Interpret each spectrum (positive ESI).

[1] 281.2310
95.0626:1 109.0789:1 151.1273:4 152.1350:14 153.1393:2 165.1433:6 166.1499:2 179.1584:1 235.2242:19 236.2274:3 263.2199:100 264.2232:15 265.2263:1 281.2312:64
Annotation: Precursor loses H2O to 263.2199, CH2O2 to 235.2242. Retention 4.1 min.

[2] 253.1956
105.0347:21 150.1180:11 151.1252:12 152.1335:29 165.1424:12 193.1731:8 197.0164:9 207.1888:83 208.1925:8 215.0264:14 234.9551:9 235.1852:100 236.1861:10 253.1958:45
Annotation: Precursor loses H2O to 235.1852, CH2O2 to 207.1888. Retention 3.7 min.

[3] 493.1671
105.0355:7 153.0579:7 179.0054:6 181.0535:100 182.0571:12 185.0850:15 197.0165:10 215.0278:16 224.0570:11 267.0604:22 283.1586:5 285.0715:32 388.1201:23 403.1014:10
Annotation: Tentative formulas, best first: C19H29N2O13+, score 0.12. Retention 3.7 min.

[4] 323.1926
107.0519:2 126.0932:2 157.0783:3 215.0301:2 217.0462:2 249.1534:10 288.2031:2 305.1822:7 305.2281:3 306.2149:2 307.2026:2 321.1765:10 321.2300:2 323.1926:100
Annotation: Precursor loses H2O to 305.1822. By mass alone: 126.0932 C7H12NO+. Retention 4.1 min.

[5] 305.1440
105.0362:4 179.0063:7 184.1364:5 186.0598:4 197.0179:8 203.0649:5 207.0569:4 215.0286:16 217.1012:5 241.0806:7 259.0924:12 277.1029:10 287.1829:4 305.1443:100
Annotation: Best ion formula, uncertain: C14H22N2NaO4+. This ion alone may not settle the call. Retention 4.0 min.

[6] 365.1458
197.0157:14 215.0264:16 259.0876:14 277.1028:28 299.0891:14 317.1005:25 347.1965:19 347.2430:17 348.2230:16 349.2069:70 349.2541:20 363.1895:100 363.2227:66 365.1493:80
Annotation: Best ion formula, uncertain: C19H22N2NaO4+. This ion alone may not settle the call. Retention 3.9 min.

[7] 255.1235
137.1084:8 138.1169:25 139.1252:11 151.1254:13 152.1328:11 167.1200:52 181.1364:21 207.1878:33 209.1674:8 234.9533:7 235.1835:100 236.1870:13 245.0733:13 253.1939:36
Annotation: Best ion formula, uncertain: C13H19O5+. A better scan would help confirm this. Some main peaks are unassigned, so the spectrum may be mixed. Retention 3.5 min.

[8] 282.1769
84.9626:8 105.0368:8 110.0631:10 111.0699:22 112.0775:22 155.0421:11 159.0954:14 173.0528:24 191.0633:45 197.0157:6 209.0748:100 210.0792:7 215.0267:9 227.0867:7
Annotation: Unassigned. Retention 3.9 min.

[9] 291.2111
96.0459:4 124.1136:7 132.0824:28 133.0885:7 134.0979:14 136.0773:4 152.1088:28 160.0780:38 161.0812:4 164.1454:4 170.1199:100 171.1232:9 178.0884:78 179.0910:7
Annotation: By mass alone: 152.1088 C9H14NO+, 124.1136 C8H14N+. Retention 3.6 min.

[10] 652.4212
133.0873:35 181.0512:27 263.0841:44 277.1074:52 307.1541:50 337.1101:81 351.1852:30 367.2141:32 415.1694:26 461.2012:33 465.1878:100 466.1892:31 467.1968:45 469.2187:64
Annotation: Best ion formula, uncertain: C32H62NO12+. This spectrum alone may not be enough to confirm it. Retention 3.5 min.

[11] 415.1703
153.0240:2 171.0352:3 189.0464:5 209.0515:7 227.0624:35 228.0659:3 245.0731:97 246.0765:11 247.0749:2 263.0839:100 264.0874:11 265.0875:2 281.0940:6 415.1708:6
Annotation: Tentative formulas, best first: C22H27N2O4S+, score 0.41. Retention 3.5 min.

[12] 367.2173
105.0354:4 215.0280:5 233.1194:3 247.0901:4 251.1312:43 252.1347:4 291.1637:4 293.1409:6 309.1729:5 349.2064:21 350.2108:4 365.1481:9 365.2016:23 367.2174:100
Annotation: Precursor loses H2O to 349.2064. Tentative formulas, best first: C18H31N4O2S+, score 0.09. Retention 3.8 min.

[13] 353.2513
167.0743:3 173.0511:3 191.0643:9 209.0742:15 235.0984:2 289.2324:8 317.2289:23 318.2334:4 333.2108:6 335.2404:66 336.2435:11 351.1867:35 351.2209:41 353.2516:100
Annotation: Precursor loses H2O to 335.2404, 2 H2O to 317.2289, CH2O2 + H2O to 289.2324. Retention 3.8 min.

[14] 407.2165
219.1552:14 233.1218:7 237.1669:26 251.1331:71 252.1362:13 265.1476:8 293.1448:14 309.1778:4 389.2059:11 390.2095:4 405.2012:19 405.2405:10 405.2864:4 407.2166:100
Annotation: Precursor loses H2O to 389.2059. Tentative formulas, best first: C22H29F2N2O3+, score 0.78. The first would be C22H28F2N2O3 as [M+H]+. Retention 4.1 min.

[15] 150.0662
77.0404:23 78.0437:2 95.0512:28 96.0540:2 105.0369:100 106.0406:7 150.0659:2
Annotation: Fragments: 95.0512 C6H7O+, 77.0404 C6H5+. Likely formula C7H7N3O ([M+H]+, ion C7H8N3O+). Some main peaks are unassigned, so the spectrum may be mixed. Retention 3.7 min.

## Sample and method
Source: Homo sapiens
Mass spectrometer: impact
Preparation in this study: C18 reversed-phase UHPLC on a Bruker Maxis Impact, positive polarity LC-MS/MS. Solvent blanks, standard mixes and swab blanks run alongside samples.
Material: Urine
Method: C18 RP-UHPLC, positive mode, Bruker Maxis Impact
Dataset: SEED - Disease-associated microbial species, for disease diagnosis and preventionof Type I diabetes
